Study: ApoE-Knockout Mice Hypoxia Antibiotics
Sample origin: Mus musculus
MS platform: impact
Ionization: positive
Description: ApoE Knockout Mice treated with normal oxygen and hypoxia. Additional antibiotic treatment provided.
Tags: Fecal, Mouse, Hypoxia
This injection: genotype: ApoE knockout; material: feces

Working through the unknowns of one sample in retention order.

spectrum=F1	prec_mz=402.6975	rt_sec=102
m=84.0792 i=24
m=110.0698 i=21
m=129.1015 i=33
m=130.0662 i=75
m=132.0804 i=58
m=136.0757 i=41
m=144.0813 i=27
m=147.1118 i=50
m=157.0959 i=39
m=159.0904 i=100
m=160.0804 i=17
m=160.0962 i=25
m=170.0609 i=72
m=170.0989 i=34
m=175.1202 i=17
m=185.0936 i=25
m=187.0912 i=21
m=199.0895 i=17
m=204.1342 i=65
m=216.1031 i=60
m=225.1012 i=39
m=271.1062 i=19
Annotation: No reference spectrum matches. No formula scored well. Fragments with one fitting formula: 144.0813 C10H10N+, 136.0757 C8H10NO+, 132.0804 C9H10N+. Possible markers: 136.0757 (tyrosine immonium).

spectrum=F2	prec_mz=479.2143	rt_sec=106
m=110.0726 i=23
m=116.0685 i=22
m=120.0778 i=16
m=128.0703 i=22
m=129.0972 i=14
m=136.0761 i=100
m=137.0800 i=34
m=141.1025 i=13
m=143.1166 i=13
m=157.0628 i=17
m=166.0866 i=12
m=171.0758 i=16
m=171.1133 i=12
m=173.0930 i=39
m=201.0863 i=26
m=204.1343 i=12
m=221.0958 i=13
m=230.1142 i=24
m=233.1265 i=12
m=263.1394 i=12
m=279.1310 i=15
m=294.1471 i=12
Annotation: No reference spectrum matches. Tentative formulas, best first: C19H33N6NaO5P+ 0.19. Fragments with one fitting formula: 171.0758 C7H11N2O3+, 166.0866 C9H12NO2+, 141.1025 C7H13N2O+, 136.0761 C8H10NO+. Possible markers: 136.0761 (tyrosine immonium).

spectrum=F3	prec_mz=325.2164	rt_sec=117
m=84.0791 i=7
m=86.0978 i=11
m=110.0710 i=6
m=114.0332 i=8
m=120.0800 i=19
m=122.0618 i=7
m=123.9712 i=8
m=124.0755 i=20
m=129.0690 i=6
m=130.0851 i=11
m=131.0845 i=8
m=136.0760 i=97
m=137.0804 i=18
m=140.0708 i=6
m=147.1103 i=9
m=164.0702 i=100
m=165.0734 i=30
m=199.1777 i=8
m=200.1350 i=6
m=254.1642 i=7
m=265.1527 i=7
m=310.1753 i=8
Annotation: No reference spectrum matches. No formula scored well. Fragments with one fitting formula: 129.0690 C10H9+, 120.0800 C8H10N+, 110.0710 C5H8N3+. Possible markers: 120.0800 (phenylalanine immonium).

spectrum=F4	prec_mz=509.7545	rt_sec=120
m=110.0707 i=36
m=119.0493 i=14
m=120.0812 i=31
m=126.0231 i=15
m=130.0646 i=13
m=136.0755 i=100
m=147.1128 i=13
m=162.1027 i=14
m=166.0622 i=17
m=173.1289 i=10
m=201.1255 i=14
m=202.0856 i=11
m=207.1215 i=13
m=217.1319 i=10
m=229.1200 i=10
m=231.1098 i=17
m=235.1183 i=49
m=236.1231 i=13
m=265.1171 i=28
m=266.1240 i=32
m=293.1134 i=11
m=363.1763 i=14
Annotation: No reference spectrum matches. No formula scored well. Fragments with one fitting formula: 147.1128 C6H15N2O2+, 130.0646 C9H8N+, 120.0812 C8H10N+, 110.0707 C5H8N3+. Possible markers: 120.0812 (phenylalanine immonium), 110.0707 (histidine immonium).

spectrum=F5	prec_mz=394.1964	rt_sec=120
m=86.0979 i=22
m=91.0549 i=15 C7H7+
m=110.0700 i=18
m=120.0798 i=100 C8H10N+
m=131.0857 i=18 C10H11+
m=140.0471 i=14 C7H8O3+•
m=143.1179 i=18 C7H15N2O+
m=145.1016 i=14 C11H13+
m=155.1153 i=17
m=166.0873 i=25
m=175.0878 i=18
m=176.0912 i=14 C7H14NO4+
m=182.0559 i=13 C7H8N3O3+
m=188.1117 i=15
m=189.0914 i=15 C12H13O2+
m=201.1245 i=29
m=207.1123 i=16 C11H15N2O2+
m=209.1228 i=15
m=217.1015 i=15 C17H13+
m=221.1003 i=14
m=223.1026 i=14
m=229.1189 i=23 C10H17N2O4+
Annotation: Ion C19H28N3O6+, likely [M+H]+ of C19H27N3O6; structure open.
Possible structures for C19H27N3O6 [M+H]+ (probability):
Asp-Leu-Phe, CC(C)CC(NC(=O)C(N)CC(=O)O)C(=O)NC(Cc1ccccc1)C(=O)O: 13%
Asp-Ile-Phe, CCC(C)C(NC(=O)C(N)CC(=O)O)C(=O)NC(Cc1ccccc1)C(=O)O: 8%
Leu-Asp-Phe, CC(C)CC(N)C(=O)NC(CC(=O)O)C(=O)NC(Cc1ccccc1)C(=O)O: 5%
none of these: 74%

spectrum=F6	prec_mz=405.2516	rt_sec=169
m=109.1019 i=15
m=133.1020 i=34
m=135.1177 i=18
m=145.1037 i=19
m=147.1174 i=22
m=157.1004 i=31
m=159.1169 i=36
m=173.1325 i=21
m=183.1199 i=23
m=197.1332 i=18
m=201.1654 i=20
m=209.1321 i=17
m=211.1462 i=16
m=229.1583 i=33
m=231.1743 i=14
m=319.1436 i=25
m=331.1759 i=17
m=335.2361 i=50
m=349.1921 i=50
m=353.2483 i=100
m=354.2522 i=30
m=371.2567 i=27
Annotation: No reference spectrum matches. No formula scored well. Fragments with one fitting formula: 173.1325 C13H17+, 159.1169 C12H15+, 157.1004 C12H13+, 147.1174 C11H15+, 109.1019 C8H13+.

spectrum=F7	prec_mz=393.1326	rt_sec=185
m=107.0491 i=20 C7H7O+
m=119.0853 i=3
m=147.0451 i=13
m=148.0491 i=3
m=149.0222 i=9 C8H5O3+
m=153.0547 i=5 C8H9O3+
m=167.0335 i=18 C8H7O4+
m=177.0550 i=9 C10H9O3+
m=179.0337 i=100 C9H7O4+
m=180.0356 i=8
m=181.0387 i=5
m=183.0661 i=5
m=195.0664 i=21
m=197.0442 i=57 C9H9O5+
m=198.0488 i=9
m=205.0503 i=2
m=287.0905 i=30 C16H15O5+
m=288.0956 i=5
m=289.1057 i=3
m=299.0897 i=13 C17H15O5+
m=301.1061 i=5 C17H17O5+
m=355.2649 i=3
Annotation: Tentatively methylphelligrin A, COc1cc2c(c(O)c1Cc1ccccc1O)C(=O)CC(c1ccc(O)cc1)O2 or a related isomer (C23H20O6, [M+H]+). Class: Diarylheptanoids.
Possible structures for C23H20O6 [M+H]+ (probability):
COc1cc(O)c(Cc2ccccc2O)c(O)c1C(=O)C=Cc1ccc(O)cc1: 17%
methylphelligrin A, COc1cc2c(c(O)c1Cc1ccccc1O)C(=O)CC(c1ccc(O)cc1)O2: 14%
Methylphelligrin B, COc1cc(O)c2c(c1Cc1ccccc1O)OC(c1ccc(O)cc1)CC2=O: 11%
COc1cc(O)c(Cc2ccccc2O)c2c1C(=O)CC(c1ccc(O)cc1)O2 (in silico): 10%
none of these: 48%

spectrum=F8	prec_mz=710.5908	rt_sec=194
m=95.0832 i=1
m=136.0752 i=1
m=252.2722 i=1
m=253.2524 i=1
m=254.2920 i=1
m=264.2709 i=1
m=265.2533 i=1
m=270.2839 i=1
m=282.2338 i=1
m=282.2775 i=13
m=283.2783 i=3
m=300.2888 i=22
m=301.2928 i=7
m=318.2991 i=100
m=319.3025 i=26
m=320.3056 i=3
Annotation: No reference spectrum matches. Tentative formulas, best first: C42H80NO7+ 0.58. The first would be C42H79NO7 as [M+H]+. Under C42H80NO7+: main product ions: 318.2991 C18H40NO3+, 300.2888 C18H38NO2+, 282.2775 C18H36NO+.

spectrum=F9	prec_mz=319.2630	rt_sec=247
m=93.0686 i=31
m=95.0864 i=43 C7H11+
m=105.0701 i=51 C8H9+
m=107.0867 i=28
m=109.1011 i=34 C8H13+
m=119.0861 i=44 C9H11+
m=121.1022 i=29
m=131.0868 i=30
m=133.1010 i=47 C10H13+
m=135.1157 i=95
m=145.1016 i=47 C11H13+
m=147.1168 i=80 C11H15+
m=149.1333 i=45 C11H17+
m=159.1163 i=42 C12H15+
m=161.1322 i=82 C12H17+
m=173.1329 i=33 C13H17+
m=175.1474 i=58 C13H19+
m=187.1462 i=33
m=189.1631 i=100 C14H21+
m=201.1619 i=29
m=283.2378 i=32
m=301.2558 i=39
Annotation: Tentatively 3alpha-hydroxy-5alpha-pregnan-20-one, CC(=O)C1CCC2C3CCC4CC(O)CCC4(C)C3CCC12C or a related isomer (C21H34O2, [M+H]+). Class: Steroids and steroid derivatives.
Possible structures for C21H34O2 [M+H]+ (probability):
3alpha-hydroxy-5alpha-pregnan-20-one, CC(=O)C1CCC2C3CCC4CC(O)CCC4(C)C3CCC12C: 32%
CC(=O)C1CCC2C3CCC4CC(C)(O)CCC4C3CCC12C: 6%
CC(=O)C1CCC2C3CCC4(C)CC(O)CCC4C3CCC12C: 4%
CC=C1CCC2C3CCC4CC(O)CCC4(C)C3C(O)CC12C: 3%
none of these: 55%

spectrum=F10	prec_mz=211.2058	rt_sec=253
m=79.0549 i=9 C6H7+
m=80.8796 i=8
m=81.0690 i=10 C6H9+
m=91.0527 i=7
m=93.0688 i=12
m=94.0806 i=9
m=95.0495 i=7
m=95.0854 i=100 C7H11+
m=96.0892 i=18
m=97.0970 i=8
m=105.0679 i=6
m=107.0840 i=6
m=109.1012 i=44 C8H13+
m=110.1041 i=13
m=111.1156 i=9
m=112.1184 i=7
m=115.1112 i=7 C7H15O+
m=121.1035 i=10
m=123.1179 i=30
m=129.1247 i=6
m=137.1313 i=10
m=140.9546 i=8
Annotation: Tentative composition C14H27O+.
